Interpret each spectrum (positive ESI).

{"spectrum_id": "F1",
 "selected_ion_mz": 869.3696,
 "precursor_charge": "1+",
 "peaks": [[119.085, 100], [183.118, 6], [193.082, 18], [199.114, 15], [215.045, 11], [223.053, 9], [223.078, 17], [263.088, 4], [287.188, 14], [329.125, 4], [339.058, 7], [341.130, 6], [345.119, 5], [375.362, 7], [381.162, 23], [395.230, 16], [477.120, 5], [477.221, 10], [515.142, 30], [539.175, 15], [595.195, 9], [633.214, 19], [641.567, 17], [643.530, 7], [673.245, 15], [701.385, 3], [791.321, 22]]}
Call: Likely formula C53H58O7P2 ([M+H]+, ion C53H59O7P2+). A better scan would help confirm this. Confidence 0.74. RT = 26.3 min.
Chance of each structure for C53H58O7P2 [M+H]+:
  CC(C)(c1ccccc1)c1ccc(OP2OCC3(CO2)COP(=O)(Oc2ccc(C(C)(C)c4ccccc4)cc2C(C)(C)c2ccccc2)OC3)c(C(C)(C)c2ccccc2)c1 (in silico), p=0.11
  none of these, p=0.89
Peak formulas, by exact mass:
  791.321 C47H53O7P2+
  515.142 C33H24O4P+
  395.230 C22H36O4P+
  345.119 C12H27O7P2+
  329.125 C12H27O6P2+
  287.188 C12H33O3P2+
  215.045 C9H12O4P+
  119.085 C9H11+

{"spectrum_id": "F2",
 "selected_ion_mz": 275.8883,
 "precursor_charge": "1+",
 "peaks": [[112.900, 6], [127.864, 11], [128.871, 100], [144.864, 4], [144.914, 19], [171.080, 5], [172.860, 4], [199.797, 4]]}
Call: Reads as inorganic or metal-containing ion. Confidence 0.80. RT = 27.8 min

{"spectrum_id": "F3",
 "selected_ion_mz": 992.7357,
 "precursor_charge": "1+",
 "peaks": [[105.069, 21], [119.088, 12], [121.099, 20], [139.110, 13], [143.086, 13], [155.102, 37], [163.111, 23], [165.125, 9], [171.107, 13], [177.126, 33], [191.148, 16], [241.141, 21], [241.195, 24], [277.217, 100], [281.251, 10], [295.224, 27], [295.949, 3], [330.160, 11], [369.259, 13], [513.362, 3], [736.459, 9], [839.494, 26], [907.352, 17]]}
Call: Best ion formula, uncertain: C57H102NO12+. RT = 25.9 min.
Peak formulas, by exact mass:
  736.459 C40H66NO11+
  295.224 C18H31O3+
  277.217 C18H29O2+
  241.195 C18H25+
  241.141 C13H21O4+
  177.126 C12H17O+
  163.111 C11H15O+
  143.086 C11H11+
  121.099 C9H13+
  105.069 C8H9+

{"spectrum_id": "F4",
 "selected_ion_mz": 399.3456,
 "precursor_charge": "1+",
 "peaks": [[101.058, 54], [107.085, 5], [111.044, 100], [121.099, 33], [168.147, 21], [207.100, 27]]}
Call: Best ion formula, uncertain: C24H47O4+. Confidence 0.66. RT = 26.2 min.
Chance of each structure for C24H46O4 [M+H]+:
  bis(7-methyloctyl) hexanedioate, CC(C)CCCCCCOC(=O)CCCCC(=O)OCCCCCCC(C)C, p=0.22
  6-octadecoxy-6-oxohexanoic acid, CCCCCCCCCCCCCCCCCCOC(=O)CCCCC(=O)O, p=0.06
  10-oxo-10-tetradecoxydecanoic acid, CCCCCCCCCCCCCCOC(=O)CCCCCCCCC(=O)O, p=0.04
  dinonyl hexanedioate, CCCCCCCCCOC(=O)CCCCC(=O)OCCCCCCCCC, p=0.04
  none of these, p=0.64
Peak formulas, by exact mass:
  121.099 C9H13+
  111.044 C6H7O2+
  107.085 C8H11+
  101.058 C5H9O2+

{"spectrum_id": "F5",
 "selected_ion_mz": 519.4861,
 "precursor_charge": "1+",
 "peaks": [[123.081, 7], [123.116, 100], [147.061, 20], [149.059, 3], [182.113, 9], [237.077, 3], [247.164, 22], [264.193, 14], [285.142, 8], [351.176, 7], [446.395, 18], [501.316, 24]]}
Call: Candidate ion formulas, none certain: C33H63N2O2+ (score 0.19, explains 51%). By mass alone: 123.116 C9H15+. RT = 26.7 min

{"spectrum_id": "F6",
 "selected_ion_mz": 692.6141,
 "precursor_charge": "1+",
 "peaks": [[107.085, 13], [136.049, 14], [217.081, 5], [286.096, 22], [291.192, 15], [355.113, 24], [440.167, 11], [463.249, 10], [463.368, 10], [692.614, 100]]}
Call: Best ion formula, uncertain: C41H83NNaO5+. Another ion of the same compound would help confirm this. RT = 26.6 min

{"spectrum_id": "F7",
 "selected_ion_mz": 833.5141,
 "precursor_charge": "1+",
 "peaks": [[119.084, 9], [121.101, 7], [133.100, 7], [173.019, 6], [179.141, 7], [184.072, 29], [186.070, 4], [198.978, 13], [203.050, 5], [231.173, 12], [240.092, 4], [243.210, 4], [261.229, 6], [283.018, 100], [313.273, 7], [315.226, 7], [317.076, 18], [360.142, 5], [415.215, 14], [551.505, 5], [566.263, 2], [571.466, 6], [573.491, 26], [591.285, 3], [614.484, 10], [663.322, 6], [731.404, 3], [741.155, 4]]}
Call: Best ion formula, uncertain: C41H79NaO13P+. Confidence 0.57. RT = 27.0 min.
Peak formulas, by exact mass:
  571.466 C35H64NaO4+
  551.505 C35H67O4+
  315.226 C19H32NaO2+
  313.273 C19H37O3+
  283.018 C6H13NaO9P+
  243.210 C18H27+
  231.173 C16H23O+
  133.100 C10H13+
  121.101 C9H13+
  119.084 C9H11+

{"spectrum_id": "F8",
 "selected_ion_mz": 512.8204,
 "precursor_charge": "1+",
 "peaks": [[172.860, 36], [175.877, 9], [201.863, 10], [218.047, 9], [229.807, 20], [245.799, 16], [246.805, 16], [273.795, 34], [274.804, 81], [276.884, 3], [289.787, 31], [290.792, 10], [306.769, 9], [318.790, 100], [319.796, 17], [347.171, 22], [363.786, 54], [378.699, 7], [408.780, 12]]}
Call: Reads as inorganic or metal-containing ion. Confidence 0.80. RT = 27.5 min

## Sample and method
Organism: Oldenlandia diffusa
MS platform: 6545 Q-TOF LC/MS
Study design: Herbal medicine extract of Oldenlandia diffusa (BHSSC) was prepared with 50% ethanol and profiled by LC-Q-TOF in positive ion mode. Five replicate data-dependent acquisition runs are provided with no comparison groups.
Preparation in this study: 50% ethanol extract; LC-Q-TOF (Agilent 6545), positive ion mode, data-dependent acquisition.
This injection: material: herbal medicine (traditional Chinese medicine) extract; extract: 50% ethanol
Title: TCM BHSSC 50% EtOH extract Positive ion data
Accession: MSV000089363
